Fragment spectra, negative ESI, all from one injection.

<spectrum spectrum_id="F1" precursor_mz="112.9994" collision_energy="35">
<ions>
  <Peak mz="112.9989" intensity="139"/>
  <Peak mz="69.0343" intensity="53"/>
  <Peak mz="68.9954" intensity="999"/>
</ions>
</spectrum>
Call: Composition C3HN2O3-; not identified further. Much of the strong signal is not assigned to this ion. The spectrum may be mixed. It comes off at 24 s.

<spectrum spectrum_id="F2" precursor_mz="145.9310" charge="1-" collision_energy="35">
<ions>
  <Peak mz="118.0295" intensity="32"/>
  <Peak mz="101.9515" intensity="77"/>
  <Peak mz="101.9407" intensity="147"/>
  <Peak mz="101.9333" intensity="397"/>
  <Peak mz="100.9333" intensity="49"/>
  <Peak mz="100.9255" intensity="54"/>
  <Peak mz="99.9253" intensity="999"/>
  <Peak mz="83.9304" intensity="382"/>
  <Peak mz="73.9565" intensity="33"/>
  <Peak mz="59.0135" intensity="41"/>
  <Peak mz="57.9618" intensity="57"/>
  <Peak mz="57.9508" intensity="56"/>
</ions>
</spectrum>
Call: Likely inorganic or metal-containing ion. It comes off at 23 s.

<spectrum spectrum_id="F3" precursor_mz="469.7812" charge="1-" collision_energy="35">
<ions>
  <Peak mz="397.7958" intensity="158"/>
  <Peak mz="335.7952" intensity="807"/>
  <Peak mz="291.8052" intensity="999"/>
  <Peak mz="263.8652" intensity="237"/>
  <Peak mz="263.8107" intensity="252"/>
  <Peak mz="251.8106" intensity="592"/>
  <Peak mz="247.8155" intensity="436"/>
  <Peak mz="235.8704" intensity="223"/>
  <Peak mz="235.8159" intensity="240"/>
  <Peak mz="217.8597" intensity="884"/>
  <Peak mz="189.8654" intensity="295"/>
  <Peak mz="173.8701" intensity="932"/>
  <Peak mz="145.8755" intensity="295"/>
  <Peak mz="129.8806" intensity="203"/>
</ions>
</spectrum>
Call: Likely inorganic or metal-containing ion. It comes off at 23 s.

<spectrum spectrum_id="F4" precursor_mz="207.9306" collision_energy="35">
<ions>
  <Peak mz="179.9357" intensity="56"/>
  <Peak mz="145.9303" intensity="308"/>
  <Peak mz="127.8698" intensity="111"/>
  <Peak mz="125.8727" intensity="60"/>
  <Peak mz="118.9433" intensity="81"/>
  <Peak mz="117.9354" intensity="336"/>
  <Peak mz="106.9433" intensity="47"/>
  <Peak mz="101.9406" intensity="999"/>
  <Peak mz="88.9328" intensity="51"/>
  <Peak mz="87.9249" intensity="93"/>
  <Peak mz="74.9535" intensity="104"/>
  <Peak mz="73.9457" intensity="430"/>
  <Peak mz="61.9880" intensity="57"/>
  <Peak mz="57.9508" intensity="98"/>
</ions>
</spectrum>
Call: Likely inorganic or metal-containing ion. It comes off at 24 s.

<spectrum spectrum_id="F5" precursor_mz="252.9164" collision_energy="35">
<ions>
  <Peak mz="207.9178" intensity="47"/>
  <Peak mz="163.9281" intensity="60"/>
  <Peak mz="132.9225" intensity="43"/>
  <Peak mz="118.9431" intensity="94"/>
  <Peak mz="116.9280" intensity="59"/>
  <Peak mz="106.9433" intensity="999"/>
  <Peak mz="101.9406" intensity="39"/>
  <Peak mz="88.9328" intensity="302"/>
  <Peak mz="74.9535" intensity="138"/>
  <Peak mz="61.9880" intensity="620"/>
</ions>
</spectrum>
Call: Likely inorganic or metal-containing ion. It comes off at 23 s.

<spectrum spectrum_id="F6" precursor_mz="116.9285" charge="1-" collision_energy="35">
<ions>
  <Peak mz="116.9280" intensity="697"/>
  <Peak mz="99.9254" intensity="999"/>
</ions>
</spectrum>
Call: Likely inorganic or metal-containing ion. A better scan would help confirm this. It comes off at 24 s.

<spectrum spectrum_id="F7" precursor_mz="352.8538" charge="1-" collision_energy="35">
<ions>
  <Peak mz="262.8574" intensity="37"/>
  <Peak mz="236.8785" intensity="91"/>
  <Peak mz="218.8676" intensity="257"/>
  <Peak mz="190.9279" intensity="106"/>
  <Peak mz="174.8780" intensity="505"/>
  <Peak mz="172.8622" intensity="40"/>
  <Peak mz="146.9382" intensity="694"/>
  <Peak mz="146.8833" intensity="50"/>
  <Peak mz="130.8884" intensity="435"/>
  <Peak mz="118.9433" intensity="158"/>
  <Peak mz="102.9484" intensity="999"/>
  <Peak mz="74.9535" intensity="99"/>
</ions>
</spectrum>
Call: Likely inorganic or metal-containing ion. It comes off at 24 s.

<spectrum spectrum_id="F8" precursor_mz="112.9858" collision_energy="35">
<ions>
  <Peak mz="112.9851" intensity="32" label="precursor"/>
  <Peak mz="69.0342" intensity="43"/>
  <Peak mz="68.9954" intensity="999" label="CF3- loss of CO2"/>
</ions>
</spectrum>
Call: [M-H]- of C2HF3O2; a weak lead is Trifluoroacetic acid, O=C(O)C(F)(F)F or something close to it. The spectrum may be mixed. It comes off at 23 s.
Possible structures for C2HF3O2 [M-H]- (probability): Trifluoroacetic acid, O=C(O)C(F)(F)F, p=0.49; not listed, p=0.51

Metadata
Species: Homo sapiens
Instrument: Thermo Orbitrap Fusion Lumos Tribrid
Clinical group: leukemia
Material: pre-infusion CD19 CAR-T cells
Method: reversed-phase negative mode
This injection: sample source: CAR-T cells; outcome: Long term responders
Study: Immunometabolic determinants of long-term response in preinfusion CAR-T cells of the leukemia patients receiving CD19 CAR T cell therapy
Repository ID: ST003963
